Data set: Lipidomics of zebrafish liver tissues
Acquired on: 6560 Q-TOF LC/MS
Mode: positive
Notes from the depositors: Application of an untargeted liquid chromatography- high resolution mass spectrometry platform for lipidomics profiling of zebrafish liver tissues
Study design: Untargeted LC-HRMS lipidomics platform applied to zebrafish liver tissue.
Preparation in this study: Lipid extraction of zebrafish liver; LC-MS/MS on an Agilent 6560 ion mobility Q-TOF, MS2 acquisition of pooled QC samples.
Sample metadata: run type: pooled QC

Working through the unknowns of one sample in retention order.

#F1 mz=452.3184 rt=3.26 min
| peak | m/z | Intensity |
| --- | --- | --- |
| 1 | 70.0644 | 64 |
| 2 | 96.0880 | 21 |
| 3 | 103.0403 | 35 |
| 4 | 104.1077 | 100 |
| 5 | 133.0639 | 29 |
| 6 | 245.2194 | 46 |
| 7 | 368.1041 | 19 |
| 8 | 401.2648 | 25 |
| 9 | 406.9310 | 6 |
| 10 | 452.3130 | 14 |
Likely the lipid LPC O-14:1 (C22H46NO6P, [M+H]+). Estimated probability 0.77.
Fragment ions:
- m/z 70.0644 C4H8N+
- m/z 104.1077 C5H14NO+
- m/z 133.0639 C9H9O+
- m/z 452.3130 C22H47NO6P+ precursor

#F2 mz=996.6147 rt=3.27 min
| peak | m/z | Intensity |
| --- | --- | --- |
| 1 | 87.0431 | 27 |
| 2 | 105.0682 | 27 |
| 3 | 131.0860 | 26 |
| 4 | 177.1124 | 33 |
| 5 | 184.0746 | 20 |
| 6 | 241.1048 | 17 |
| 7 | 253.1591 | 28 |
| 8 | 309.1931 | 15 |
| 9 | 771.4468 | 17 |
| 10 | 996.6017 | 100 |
Small ions: 131.0860 C10H11+, 87.0431 C4H7O2+. Formula: undetermined. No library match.

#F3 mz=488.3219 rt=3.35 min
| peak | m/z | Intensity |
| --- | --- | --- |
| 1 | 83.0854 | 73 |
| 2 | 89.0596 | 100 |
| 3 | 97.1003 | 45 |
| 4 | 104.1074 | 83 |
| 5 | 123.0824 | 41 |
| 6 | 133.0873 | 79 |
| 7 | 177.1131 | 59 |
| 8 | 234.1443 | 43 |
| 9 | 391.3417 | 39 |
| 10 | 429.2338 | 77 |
Small ions: 104.1074 C5H14NO+, 97.1003 C7H13+, 89.0596 C4H9O2+, 83.0854 C6H11+. Formula: undetermined. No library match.

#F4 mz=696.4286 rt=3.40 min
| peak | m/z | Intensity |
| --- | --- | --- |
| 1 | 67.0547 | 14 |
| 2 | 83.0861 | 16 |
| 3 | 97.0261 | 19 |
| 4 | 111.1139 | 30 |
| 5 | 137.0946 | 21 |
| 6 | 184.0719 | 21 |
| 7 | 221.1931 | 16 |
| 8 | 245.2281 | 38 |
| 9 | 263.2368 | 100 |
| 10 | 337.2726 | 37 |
Small ions: 83.0861 C6H11+, 67.0547 C5H7+. Formula: undetermined. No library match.

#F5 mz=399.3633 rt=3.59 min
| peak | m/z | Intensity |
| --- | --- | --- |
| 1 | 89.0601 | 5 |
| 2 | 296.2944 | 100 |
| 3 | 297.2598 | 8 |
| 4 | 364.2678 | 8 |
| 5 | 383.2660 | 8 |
Tentatively pendecamaine, CCCCCCCCCCCCCCCC(=O)NCCC[N+](C)(C)CC(=O)[O-] or a related isomer (C23H46N2O3, [M+H]+). Estimated probability 0.60.
Fragment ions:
- m/z 296.2944 C19H38NO+ (loss of C4H9NO2)
Possible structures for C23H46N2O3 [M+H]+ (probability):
- pendecamaine, CCCCCCCCCCCCCCCC(=O)NCCC[N+](C)(C)CC(=O)[O-], p=60%
- none of these, p=40%

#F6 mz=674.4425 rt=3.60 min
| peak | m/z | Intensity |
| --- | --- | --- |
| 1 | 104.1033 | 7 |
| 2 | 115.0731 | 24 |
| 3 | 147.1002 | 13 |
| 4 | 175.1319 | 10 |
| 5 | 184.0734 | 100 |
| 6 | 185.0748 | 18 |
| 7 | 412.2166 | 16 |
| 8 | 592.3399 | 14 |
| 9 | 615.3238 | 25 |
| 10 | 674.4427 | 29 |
Ion formula probably C35H65NO9P+.

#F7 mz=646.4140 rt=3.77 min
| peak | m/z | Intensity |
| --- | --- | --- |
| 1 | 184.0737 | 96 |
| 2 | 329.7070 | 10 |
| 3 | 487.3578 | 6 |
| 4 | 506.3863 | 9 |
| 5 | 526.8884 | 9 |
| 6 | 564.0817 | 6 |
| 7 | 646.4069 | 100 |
Ion formula probably C33H61NO9P+. Class: Glycerophospholipids. Estimated probability 0.78.
Fragment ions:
- m/z 184.0737 C5H15NO4P+
- m/z 506.3863 C30H52NO5+ (loss of C3H9O4P)
- m/z 646.4069 C33H61NO9P+ precursor

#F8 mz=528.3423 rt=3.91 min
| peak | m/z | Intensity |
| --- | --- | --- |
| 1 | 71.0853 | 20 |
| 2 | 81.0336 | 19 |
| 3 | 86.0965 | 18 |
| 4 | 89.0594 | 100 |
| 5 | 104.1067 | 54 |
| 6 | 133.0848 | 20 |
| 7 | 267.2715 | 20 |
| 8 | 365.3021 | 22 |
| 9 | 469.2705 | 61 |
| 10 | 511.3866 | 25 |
Small ions: 104.1067 C5H14NO+, 89.0594 C4H9O2+, 86.0965 C5H12N+, 71.0853 C5H11+. Formula: undetermined. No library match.

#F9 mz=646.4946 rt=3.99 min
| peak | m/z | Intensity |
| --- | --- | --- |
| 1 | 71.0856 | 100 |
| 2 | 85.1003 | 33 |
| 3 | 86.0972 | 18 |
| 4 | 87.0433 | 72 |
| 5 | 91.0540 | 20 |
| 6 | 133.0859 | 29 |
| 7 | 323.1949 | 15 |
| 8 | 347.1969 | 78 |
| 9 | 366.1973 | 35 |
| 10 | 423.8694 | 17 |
Small ions: 91.0540 C7H7+, 87.0433 C4H7O2+, 86.0972 C5H12N+, 85.1003 C6H13+, 71.0856 C5H11+. Formula: undetermined. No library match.

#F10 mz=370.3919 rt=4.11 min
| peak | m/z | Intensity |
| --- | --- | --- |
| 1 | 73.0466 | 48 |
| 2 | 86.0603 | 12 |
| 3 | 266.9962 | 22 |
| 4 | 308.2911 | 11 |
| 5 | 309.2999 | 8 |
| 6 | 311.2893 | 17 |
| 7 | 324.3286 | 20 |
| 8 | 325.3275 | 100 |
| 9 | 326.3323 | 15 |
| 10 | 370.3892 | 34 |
Ion formula probably C23H49N2O+. What was isolated is the M+1 isotope of that ion.

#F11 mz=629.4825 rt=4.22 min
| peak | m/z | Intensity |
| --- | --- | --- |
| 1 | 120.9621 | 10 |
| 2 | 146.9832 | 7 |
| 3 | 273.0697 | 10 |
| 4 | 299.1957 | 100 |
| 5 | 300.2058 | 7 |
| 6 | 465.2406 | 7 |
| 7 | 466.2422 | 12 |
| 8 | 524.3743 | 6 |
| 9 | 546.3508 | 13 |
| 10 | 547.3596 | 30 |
Ion formula probably C39H65O6+. Much of the strong signal is not assigned to this ion.

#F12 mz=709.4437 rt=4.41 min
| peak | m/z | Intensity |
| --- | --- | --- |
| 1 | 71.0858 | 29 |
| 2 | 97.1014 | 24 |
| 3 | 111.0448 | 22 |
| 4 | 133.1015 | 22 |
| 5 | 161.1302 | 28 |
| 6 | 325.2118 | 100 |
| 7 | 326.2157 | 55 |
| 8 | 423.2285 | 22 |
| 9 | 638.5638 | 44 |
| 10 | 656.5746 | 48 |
Small ions: 133.1015 C10H13+, 111.0448 C6H7O2+, 97.1014 C7H13+, 71.0858 C5H11+. Formula: undetermined. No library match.

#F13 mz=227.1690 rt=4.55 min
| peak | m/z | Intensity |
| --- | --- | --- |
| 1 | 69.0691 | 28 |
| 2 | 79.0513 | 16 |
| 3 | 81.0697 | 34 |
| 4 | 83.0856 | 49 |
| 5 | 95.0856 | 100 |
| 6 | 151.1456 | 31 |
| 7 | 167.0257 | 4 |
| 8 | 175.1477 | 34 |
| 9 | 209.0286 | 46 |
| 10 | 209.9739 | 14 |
Formula: undetermined. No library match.

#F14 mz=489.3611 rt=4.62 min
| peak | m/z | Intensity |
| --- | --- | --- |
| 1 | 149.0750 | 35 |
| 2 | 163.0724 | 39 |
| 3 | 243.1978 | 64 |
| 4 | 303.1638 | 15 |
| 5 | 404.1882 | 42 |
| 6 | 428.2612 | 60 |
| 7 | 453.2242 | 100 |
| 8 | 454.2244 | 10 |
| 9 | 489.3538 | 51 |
Ion C30H49O5+, likely [M+H]+ of C30H48O5; structure open.

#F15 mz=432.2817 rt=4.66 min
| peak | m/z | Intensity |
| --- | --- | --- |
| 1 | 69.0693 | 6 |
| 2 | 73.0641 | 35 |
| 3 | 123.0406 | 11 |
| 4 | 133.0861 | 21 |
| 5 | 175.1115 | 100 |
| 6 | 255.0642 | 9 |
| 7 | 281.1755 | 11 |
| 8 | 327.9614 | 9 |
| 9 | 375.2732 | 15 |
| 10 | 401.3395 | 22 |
Small ions: 133.0861 C6H13O3+, 69.0693 C5H9+. Ranked ion formulas (unconfirmed): C22H42NO5S+ (61% of fragment height). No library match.

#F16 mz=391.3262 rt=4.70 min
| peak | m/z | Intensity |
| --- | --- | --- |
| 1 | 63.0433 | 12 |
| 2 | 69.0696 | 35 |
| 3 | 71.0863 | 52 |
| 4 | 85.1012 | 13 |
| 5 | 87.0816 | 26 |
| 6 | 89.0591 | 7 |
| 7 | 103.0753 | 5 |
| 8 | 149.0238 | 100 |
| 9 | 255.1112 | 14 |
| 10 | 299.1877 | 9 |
Small ions: 89.0591 C4H9O2+, 85.1012 C6H13+, 71.0863 C5H11+, 69.0696 C5H9+, 63.0433 C2H7O2+. Formula: undetermined. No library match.

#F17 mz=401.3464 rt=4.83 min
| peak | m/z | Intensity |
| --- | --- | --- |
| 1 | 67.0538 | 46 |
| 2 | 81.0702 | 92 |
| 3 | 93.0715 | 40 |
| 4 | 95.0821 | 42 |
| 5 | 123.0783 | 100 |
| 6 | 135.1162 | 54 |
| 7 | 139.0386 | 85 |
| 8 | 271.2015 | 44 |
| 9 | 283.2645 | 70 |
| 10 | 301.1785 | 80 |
Ion formula probably C27H45O2+.

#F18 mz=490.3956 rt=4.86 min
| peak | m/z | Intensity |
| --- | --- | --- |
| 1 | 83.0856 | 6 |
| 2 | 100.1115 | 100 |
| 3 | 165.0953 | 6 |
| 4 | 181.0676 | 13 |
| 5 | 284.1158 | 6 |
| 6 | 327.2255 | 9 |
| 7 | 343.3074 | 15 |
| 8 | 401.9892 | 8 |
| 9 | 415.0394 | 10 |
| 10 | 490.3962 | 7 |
Ion C30H52NO4+, likely [M+H]+ of C30H51NO4; structure open. Class: Steroids and steroid derivatives. A better scan would help confirm this. Estimated probability 0.72.
Fragment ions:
- m/z 83.0856 C6H11+
- m/z 100.1115 C6H14N+

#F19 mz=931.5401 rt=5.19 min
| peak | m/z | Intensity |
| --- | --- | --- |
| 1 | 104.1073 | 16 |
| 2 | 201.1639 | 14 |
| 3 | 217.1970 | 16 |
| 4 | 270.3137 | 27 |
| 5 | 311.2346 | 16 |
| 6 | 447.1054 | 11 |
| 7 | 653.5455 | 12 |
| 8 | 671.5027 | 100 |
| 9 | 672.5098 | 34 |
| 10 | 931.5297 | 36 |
Likely the lipid PI 42:10 (C51H79O13P, [M+H]+). Estimated probability 0.79.
Fragment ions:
- m/z 201.1639 C15H21+
- m/z 931.5297 C51H80O13P+ precursor

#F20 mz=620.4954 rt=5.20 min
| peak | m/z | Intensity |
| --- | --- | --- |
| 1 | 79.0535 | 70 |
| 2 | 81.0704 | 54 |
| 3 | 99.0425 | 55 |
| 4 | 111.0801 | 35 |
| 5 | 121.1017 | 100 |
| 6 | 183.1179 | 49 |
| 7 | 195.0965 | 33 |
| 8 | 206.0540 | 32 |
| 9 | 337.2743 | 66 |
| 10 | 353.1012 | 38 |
Ion formula probably C37H66NO6+. Estimated probability 0.74.
Fragment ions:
- m/z 79.0535 C6H7+
- m/z 81.0704 C6H9+
- m/z 111.0801 C7H11O+
- m/z 121.1017 C9H13+
- m/z 337.2743 C21H37O3+

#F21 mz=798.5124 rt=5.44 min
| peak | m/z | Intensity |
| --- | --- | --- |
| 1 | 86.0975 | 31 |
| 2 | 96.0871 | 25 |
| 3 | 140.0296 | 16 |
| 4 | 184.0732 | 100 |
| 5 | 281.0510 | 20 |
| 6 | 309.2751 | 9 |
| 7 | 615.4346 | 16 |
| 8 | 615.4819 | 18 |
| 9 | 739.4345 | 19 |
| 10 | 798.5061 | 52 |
Likely the lipid PC 38:10 (C46H72NO8P, [M+H]+). Estimated probability 0.81.
Fragment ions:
- m/z 184.0732 C5H15NO4P+
- m/z 739.4345 C43H64O8P+ (loss of C3H9N)
- m/z 798.5061 C46H73NO8P+ precursor

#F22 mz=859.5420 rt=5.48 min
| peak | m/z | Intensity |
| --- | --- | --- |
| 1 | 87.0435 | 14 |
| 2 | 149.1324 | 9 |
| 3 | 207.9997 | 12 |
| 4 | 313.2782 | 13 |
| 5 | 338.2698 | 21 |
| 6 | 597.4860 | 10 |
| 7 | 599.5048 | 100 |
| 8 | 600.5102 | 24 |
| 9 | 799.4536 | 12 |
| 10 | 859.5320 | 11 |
Likely the lipid PI 36:4 (C45H79O13P, [M+H]+). Estimated probability 0.81.
Fragment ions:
- m/z 87.0435 C4H7O2+
- m/z 149.1324 C11H17+
- m/z 599.5048 C39H67O4+
- m/z 859.5320 C45H80O13P+ precursor

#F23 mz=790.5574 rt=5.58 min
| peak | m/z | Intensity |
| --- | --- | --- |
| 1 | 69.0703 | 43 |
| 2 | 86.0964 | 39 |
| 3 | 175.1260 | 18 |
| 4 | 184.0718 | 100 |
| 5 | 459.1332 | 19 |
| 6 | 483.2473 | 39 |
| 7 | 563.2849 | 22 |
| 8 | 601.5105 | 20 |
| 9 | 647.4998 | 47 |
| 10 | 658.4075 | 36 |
Small ions: 86.0964 C5H12N+, 69.0703 C5H9+. Formula: undetermined. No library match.

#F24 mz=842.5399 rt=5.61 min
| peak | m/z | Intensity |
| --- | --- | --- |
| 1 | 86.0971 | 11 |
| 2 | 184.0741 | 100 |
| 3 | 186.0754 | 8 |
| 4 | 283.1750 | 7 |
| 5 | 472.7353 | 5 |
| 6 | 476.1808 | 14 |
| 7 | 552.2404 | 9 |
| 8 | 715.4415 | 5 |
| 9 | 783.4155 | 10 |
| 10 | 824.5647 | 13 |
Ion formula probably C48H77NO9P+. Class: Glycerophospholipids. Estimated probability 0.74.
Fragment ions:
- m/z 86.0971 C5H12N+
- m/z 184.0741 C5H15NO4P+
- m/z 186.0754 C8H12NO4+
- m/z 476.1808 C24H31NO7P+

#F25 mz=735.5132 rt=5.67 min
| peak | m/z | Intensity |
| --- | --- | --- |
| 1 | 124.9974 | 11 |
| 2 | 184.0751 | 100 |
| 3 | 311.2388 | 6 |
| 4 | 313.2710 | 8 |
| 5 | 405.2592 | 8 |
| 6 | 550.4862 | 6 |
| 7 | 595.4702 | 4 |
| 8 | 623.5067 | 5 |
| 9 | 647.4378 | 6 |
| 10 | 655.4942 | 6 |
Likely the lipid SM 36:7;O3 (C41H71N2O7P, [M+H]+). Estimated probability 0.80.
Fragment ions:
- m/z 124.9974 C4HN2O3+
- m/z 184.0751 C12H10NO+

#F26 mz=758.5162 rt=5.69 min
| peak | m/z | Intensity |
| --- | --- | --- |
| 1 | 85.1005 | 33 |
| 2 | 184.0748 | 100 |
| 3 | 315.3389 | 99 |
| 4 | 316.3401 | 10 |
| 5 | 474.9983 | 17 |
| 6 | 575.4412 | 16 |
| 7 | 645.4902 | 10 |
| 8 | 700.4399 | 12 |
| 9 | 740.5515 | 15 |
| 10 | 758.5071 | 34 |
A weak lead: PC 36:7, C44H74NO8P, [M+H-H2O]+. Estimated probability 0.67.
Fragment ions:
- m/z 85.1005 C6H13+
- m/z 184.0748 C12H10NO+
- m/z 575.4412 C32H64O6P+ (loss of C12H9NO)
- m/z 645.4902 C43H65O4+ (loss of CH8NO3P)
- m/z 758.5071 C44H73NO7P+ precursor

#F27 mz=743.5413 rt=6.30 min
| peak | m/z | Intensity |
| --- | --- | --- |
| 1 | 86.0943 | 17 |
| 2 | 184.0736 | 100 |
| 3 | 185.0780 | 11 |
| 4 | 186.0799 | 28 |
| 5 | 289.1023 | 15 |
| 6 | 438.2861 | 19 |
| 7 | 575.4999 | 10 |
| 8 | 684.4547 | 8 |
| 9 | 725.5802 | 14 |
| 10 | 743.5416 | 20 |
Ion formula probably C40H76N2O8P+.

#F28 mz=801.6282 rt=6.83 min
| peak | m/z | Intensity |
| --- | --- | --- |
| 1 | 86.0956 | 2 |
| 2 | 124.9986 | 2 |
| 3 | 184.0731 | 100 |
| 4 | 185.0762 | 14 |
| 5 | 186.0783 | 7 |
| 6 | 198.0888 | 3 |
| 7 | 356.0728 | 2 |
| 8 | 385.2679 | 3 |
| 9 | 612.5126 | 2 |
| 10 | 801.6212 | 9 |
Ion formula probably C45H87NO8P+.

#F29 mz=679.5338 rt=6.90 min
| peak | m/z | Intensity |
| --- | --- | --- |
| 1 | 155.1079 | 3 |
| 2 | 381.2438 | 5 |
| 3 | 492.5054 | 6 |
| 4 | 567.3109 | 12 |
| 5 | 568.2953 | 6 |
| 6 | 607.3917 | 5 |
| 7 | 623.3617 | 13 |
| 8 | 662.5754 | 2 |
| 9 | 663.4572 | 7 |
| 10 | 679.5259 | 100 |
Ion formula probably C42H72NaO5+. This ion alone may not settle the call.

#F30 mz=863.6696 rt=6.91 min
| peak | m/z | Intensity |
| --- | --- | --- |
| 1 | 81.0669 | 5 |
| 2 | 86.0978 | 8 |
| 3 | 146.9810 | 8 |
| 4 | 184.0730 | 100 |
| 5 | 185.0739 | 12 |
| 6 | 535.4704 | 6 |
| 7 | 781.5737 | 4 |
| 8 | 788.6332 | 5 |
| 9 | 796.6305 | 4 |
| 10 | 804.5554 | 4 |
Ion formula probably C50H92N2O7P+. Class: Glycerophospholipids. Estimated probability 0.81.
Fragment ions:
- m/z 184.0730 C5H15NO4P+
- m/z 788.6332 C48H87NO5P+ (loss of C2H5NO2)
